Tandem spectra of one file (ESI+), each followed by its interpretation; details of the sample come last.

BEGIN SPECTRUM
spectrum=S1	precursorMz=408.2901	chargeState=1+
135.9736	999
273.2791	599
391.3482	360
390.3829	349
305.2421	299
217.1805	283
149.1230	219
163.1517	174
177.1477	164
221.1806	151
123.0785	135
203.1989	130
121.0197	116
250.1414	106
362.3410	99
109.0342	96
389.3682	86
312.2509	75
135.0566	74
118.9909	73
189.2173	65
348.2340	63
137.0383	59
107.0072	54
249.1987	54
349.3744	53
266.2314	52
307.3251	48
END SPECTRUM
The ion is C24H42NO2S+. A better scan would help confirm this. Some main peaks are unassigned, so the spectrum may be mixed. Observed at 28.1 min.

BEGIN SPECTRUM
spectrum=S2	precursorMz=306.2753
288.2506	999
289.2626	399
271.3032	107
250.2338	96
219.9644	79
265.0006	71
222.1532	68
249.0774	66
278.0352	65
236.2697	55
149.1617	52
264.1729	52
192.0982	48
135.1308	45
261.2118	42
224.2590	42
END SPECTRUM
Tentative composition C18H37NNaO+. This ion alone may not settle the call. Some main peaks are unassigned, so the spectrum may be mixed. Observed at 28.1 min.

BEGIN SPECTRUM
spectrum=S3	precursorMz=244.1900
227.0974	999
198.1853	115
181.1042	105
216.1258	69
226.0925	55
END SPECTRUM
The ion is C13H26NO3+. A better scan would help confirm this. Some main peaks are unassigned, so the spectrum may be mixed. Observed at 28.2 min.

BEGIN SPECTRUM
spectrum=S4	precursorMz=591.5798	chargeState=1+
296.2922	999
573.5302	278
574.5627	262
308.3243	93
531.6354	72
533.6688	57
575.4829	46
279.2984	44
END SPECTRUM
Tentative composition C38H75N2O2+. A better scan would help confirm this. Observed at 28.4 min.

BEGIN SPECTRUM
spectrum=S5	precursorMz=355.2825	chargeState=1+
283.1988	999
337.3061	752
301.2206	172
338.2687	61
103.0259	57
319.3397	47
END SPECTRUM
The ion is C21H39O4+. A better scan would help confirm this. Some main peaks are unassigned, so the spectrum may be mixed. Observed at 28.5 min.

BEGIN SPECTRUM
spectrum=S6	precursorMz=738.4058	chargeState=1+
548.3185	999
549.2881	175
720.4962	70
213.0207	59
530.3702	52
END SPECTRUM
Formula candidates: C35H64NO13S+ 0.39. Observed at 28.8 min.

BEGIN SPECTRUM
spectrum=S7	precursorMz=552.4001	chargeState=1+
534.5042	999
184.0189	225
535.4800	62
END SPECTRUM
The ion is C28H59NO7P+. A better scan would help confirm this. Some main peaks are unassigned, so the spectrum may be mixed. Observed at 29.0 min.

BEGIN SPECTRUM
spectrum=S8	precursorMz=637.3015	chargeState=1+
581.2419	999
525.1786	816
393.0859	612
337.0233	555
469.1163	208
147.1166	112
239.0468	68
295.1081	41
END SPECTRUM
Tentative composition C33H51O8P2+. Observed at 29.8 min.
Peak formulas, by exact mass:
  147.1166 C11H15+
  239.0468 C11H12O4P+
  295.1081 C15H20O4P+
  337.0233 C11H15O8P2+
  393.0859 C15H23O8P2+
  469.1163 C21H27O8P2+ (C12H24 lost)
  525.1786 C25H35O8P2+ (C8H16 lost)
  581.2419 C29H43O8P2+ (C4H8 lost)
Ranked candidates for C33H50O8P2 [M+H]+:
  CC(C)(C)c1ccc(OP2(=O)OCC3(CO2)COP(=O)(Oc2ccc(C(C)(C)C)cc2C(C)(C)C)OC3)c(C(C)(C)C)c1 0.28
  other 0.72

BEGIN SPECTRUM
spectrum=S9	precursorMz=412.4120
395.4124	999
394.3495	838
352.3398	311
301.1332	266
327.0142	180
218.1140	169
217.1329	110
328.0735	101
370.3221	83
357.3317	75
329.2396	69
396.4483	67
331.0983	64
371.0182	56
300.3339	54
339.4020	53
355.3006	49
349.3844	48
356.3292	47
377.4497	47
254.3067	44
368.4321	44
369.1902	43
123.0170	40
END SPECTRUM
Tentative composition C26H54NO2+. Some main peaks are unassigned, so the spectrum may be mixed. Observed at 29.8 min.

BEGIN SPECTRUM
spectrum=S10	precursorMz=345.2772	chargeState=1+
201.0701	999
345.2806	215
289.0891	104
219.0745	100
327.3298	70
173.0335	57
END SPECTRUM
The ion is C23H37O2+. A better scan would help confirm this. Some main peaks are unassigned, so the spectrum may be mixed. Observed at 30.0 min.

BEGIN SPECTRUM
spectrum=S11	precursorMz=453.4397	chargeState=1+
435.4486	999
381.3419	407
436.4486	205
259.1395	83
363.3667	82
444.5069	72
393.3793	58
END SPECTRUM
Tentative composition C28H57N2O2+. A better scan would help confirm this. Some main peaks are unassigned, so the spectrum may be mixed. Observed at 30.0 min.

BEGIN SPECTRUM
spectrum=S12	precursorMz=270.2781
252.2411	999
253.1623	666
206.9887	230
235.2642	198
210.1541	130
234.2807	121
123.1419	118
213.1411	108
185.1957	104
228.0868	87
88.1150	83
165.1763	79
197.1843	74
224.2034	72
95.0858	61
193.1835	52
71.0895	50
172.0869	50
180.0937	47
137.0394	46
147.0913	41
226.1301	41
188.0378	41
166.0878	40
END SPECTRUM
Tentative composition C17H36NO+. A better scan would help confirm this. Some main peaks are unassigned, so the spectrum may be mixed. Observed at 31.0 min.

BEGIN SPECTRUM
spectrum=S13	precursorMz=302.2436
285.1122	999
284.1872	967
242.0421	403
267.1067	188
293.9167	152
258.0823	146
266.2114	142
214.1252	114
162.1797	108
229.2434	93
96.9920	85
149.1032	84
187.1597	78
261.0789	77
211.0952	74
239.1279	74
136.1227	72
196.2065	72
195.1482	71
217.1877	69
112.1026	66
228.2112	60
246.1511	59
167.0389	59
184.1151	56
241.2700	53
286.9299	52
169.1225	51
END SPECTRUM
The ion is C18H33NNaO+. This ion alone may not settle the call. Some main peaks are unassigned, so the spectrum may be mixed. Observed at 31.3 min.

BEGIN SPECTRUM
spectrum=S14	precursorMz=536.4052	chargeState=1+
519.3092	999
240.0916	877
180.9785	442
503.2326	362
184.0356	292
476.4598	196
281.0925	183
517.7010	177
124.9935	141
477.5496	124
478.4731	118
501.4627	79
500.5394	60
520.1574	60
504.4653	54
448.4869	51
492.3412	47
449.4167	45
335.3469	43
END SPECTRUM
The ion is C28H59NO6P+. A better scan would help confirm this. Observed at 31.5 min.

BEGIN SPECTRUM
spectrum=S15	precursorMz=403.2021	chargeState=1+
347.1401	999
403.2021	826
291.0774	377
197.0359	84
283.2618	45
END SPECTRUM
Tentative composition C23H32O4P+. Observed at 31.8 min.
Peak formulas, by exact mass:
  197.0359 C9H10O3P+
  291.0774 C15H16O4P+ (C8H16 lost)
  347.1401 C19H24O4P+ (C4H8 lost)
  403.2021 C23H32O4P+ precursor
Ranked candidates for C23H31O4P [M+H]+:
  Cc1cc2c(c(C(C)(C)C)c1)OP(=O)(O)Oc1c(cc(C)cc1C(C)(C)C)C2 0.27
  other 0.73

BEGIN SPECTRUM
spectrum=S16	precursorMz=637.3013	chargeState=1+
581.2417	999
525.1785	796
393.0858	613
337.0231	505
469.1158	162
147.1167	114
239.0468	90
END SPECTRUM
Tentative composition C33H51O8P2+. Observed at 32.9 min.
Peak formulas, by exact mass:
  147.1167 C11H15+
  239.0468 C11H12O4P+
  337.0231 C11H15O8P2+
  393.0858 C15H23O8P2+
  469.1158 C21H27O8P2+ (C12H24 lost)
  525.1785 C25H35O8P2+ (C8H16 lost)
  581.2417 C29H43O8P2+ (C4H8 lost)
Ranked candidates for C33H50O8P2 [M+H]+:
  CC(C)(C)c1ccc(OP2(=O)OCC3(CO2)COP(=O)(Oc2ccc(C(C)(C)C)cc2C(C)(C)C)OC3)c(C(C)(C)C)c1 0.28
  other 0.72

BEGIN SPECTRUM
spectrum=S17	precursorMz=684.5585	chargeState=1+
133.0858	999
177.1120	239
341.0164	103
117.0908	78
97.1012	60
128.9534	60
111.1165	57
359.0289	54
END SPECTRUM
Tentatively CCCCCCCCCCCCCCCCCCOCCOCCOCCOCCOCCOCCOCCOCCOCCO or a related isomer (C36H74O10, [M+NH4]+). Observed at 32.9 min.
Peak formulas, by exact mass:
  97.1012 C7H13+
  111.1165 C8H15+
  117.0908 C6H13O2+
Ranked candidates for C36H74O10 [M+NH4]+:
  CCCCCCCCCCCCCCCCCCOCCOCCOCCOCCOCCOCCOCCOCCOCCO 0.61
  other 0.39

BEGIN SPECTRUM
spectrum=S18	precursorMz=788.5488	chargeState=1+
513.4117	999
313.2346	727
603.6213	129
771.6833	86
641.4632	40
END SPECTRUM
Tentative composition C42H78NO12+. A better scan would help confirm this. Observed at 33.8 min.

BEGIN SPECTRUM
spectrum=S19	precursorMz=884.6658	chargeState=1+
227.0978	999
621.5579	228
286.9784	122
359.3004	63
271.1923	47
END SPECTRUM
Tentative composition C46H94NO14+. A better scan would help confirm this. Observed at 34.4 min.

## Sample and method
Organism or sample type: Homo sapiens
Instrument: LTQ Orbitrap Velos
Sample metadata: treatment: mock infection; time: 12 hours; material: Calu-3 2B4 cells; method: lipidomics, positive mode
Study: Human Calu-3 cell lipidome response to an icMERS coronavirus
